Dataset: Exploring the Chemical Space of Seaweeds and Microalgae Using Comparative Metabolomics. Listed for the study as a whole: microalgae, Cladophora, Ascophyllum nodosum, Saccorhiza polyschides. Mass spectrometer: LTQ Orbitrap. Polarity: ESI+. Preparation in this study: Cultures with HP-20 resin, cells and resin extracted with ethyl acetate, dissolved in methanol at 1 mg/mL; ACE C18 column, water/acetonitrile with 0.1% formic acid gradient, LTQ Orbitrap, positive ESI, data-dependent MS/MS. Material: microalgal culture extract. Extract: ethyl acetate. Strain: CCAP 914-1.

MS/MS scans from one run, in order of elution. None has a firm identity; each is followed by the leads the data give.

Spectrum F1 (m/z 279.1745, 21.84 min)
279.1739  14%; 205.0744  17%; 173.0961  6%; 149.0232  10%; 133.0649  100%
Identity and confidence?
The ion is C20H23O+. A better scan would help confirm this.

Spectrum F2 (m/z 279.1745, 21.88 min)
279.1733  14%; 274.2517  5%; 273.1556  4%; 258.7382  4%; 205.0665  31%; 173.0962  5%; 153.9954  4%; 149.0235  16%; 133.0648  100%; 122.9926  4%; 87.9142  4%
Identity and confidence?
The ion is C20H23O+. A better scan would help confirm this.

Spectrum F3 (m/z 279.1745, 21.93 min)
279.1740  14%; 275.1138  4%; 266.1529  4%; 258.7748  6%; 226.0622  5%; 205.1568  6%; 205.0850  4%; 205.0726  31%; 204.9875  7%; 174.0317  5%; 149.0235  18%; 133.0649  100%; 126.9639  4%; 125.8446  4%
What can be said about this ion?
The ion is C20H23O+. A better scan would help confirm this.

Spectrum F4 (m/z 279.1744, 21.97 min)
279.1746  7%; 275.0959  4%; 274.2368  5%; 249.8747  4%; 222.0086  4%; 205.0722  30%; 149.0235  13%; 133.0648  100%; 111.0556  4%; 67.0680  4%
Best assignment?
The ion is C20H23O+. A better scan would help confirm this.

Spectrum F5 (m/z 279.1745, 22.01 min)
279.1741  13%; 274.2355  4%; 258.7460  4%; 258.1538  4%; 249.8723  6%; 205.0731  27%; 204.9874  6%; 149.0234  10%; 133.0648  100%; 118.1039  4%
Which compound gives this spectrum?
The ion is C20H23O+. A better scan would help confirm this.

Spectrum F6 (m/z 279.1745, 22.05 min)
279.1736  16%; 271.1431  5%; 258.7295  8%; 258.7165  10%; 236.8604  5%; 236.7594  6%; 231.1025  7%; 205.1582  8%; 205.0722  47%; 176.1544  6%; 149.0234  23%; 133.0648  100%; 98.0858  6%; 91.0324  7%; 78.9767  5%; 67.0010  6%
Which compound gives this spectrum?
The ion is C20H23O+. A better scan would help confirm this.

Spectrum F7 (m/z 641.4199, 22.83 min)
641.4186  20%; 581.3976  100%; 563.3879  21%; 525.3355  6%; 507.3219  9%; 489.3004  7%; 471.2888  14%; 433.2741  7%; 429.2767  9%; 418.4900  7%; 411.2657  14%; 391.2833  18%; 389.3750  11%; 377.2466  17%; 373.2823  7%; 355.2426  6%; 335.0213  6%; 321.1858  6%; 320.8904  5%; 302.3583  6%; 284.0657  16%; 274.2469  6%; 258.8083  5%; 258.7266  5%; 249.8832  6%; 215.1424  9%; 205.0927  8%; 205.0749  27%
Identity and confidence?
Fragment formulas: 581.3976 C40H53O3+, 563.3879 C40H51O2+. Tentatively Fucoxanthin, CC(=O)OC1CC(C)(C)C(=C=CC(C)=CC=CC(C)=CC=CC=C(C)C=CC=C(C)C(=O)CC23OC2(C)CC(O)CC3(C)C)C(C)(O)C1 or a related isomer (C42H58O6, [M+H-H2O]+).
Ranked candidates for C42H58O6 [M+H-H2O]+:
  0.25 Fucoxanthin, CC(=O)OC1CC(C)(C)C(=C=CC(C)=CC=CC(C)=CC=CC=C(C)C=CC=C(C)C(=O)CC23OC2(C)CC(O)CC3(C)C)C(C)(O)C1
  0.75 something else

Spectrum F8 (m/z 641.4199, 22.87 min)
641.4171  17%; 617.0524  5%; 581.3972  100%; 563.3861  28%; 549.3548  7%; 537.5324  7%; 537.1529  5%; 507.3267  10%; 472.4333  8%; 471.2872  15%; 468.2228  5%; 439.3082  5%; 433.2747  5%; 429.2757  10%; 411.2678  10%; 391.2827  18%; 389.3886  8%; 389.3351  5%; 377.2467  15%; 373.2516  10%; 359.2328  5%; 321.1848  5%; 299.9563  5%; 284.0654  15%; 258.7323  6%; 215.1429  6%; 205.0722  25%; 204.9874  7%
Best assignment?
Tentatively Fucoxanthin, CC(=O)OC1CC(C)(C)C(=C=CC(C)=CC=CC(C)=CC=CC=C(C)C=CC=C(C)C(=O)CC23OC2(C)CC(O)CC3(C)C)C(C)(O)C1 or a related isomer (C42H58O6, [M+H-H2O]+).
Ranked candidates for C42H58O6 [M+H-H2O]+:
  0.25 Fucoxanthin, CC(=O)OC1CC(C)(C)C(=C=CC(C)=CC=CC(C)=CC=CC=C(C)C=CC=C(C)C(=O)CC23OC2(C)CC(O)CC3(C)C)C(C)(O)C1
  0.75 something else

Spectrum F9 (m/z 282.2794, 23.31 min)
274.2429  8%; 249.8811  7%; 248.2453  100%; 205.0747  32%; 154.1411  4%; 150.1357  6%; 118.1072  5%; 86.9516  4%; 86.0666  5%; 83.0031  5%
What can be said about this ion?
The ion is C18H36NO+. A better scan would help confirm this. Much of the strong signal is not assigned to this ion.

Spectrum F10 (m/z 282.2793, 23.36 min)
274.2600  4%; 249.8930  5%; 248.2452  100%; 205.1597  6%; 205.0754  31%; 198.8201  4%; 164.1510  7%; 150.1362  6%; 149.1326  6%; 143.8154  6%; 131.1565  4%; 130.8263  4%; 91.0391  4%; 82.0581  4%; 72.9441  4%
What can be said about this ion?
Best ion formula, uncertain: C18H36NO+. Much of the strong signal is not assigned to this ion.

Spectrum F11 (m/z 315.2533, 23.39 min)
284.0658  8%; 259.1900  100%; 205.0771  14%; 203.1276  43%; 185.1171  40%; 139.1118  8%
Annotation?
Fragment formulas: 259.1900 C14H27O4+, 203.1276 C10H19O4+, 185.1171 C10H17O3+, 139.1118 C9H15O+. Likely Dibutyl sebacate, CCCCOC(=O)CCCCCCCCC(=O)OCCCC (C18H34O4, [M+H]+). Class: Fatty Acyls.
Ranked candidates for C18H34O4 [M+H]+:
  0.84 Dibutyl sebacate, CCCCOC(=O)CCCCCCCCC(=O)OCCCC
  0.16 something else

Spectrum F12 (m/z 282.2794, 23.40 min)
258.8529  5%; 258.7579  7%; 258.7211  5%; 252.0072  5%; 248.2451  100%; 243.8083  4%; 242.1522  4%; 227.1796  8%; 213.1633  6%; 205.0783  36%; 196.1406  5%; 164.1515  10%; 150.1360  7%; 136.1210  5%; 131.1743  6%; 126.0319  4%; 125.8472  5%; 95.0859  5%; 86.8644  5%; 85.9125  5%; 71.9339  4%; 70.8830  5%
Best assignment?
The ion is C18H36NO+. A better scan would help confirm this. Much of the strong signal is not assigned to this ion.

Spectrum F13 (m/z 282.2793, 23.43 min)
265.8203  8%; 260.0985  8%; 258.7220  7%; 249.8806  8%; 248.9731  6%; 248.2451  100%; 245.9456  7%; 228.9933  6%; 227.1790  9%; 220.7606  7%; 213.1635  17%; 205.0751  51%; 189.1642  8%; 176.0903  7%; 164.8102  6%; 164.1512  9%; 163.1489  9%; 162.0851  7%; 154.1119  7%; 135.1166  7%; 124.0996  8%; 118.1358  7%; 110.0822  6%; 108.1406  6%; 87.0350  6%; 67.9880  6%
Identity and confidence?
Best ion formula, uncertain: C18H36NO+. Much of the strong signal is not assigned to this ion.

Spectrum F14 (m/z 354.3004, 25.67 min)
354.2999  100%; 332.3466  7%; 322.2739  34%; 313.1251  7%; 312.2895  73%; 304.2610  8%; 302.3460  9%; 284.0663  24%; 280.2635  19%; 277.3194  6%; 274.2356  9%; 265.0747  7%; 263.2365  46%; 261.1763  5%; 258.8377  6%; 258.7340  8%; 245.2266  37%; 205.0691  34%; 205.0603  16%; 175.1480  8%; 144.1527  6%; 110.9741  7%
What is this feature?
Likely formula C21H39NO3 ([M+H]+, ion C21H40NO3+). A better scan would help confirm this.

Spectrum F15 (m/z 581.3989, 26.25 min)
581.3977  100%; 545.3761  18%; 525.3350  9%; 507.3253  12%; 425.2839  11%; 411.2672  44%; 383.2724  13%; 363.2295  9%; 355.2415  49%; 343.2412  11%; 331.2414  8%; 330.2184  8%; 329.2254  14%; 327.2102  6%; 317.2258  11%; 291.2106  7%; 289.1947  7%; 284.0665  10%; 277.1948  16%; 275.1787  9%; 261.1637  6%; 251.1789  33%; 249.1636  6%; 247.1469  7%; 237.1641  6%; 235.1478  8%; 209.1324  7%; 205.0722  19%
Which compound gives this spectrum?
Likely formula C40H52O3 ([M+H]+, ion C40H53O3+). Class: Prenol lipids.

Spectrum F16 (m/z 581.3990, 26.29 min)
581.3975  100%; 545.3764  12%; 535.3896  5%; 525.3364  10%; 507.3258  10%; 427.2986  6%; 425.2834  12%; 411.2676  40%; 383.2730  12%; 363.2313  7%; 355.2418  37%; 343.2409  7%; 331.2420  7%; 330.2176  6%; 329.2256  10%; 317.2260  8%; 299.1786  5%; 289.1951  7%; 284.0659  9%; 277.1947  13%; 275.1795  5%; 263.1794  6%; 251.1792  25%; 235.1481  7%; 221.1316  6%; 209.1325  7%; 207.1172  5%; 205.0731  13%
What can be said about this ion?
Likely formula C40H52O3 ([M+H]+, ion C40H53O3+). Class: Prenol lipids.

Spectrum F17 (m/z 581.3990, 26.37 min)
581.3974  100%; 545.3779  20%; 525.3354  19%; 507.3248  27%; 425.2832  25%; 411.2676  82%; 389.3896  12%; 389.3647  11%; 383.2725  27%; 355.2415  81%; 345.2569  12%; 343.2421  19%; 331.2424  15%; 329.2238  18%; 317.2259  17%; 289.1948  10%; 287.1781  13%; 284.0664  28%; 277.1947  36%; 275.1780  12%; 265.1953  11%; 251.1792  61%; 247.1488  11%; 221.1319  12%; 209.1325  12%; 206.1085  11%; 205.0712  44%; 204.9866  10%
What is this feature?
Peaks explained: 411.2676 C30H35O+, 355.2415 C27H31+, 277.1947 C21H25+, 251.1792 C19H23+. Likely formula C40H52O3 ([M+H]+, ion C40H53O3+). Class: Prenol lipids.

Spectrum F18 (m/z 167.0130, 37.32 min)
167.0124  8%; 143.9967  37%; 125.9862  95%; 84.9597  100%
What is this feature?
Likely inorganic or metal-containing ion.

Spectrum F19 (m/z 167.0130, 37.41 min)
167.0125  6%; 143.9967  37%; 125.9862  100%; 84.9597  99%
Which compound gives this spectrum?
Likely inorganic or metal-containing ion.
